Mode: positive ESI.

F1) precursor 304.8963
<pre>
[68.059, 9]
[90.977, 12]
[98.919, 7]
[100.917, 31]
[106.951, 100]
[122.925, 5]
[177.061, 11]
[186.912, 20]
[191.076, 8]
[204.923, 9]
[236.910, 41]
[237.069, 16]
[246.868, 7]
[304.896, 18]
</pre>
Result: Reads as inorganic or metal-containing ion. Eluted at 47 s.

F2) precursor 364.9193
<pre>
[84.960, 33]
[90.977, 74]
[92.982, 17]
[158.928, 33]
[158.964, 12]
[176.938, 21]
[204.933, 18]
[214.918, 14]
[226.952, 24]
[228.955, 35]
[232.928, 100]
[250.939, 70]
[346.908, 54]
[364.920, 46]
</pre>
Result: Reads as inorganic or metal-containing ion. Eluted at 46 s.

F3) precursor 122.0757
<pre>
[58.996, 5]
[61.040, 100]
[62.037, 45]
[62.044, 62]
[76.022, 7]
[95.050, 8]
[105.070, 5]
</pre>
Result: No confident match or formula. Eluted at 53 s.

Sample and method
Organism: Homo sapiens
Study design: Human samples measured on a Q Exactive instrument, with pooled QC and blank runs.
Sample metadata: method: Q Exactive
Study: data grenoble-08-06-2020-blabla
Repository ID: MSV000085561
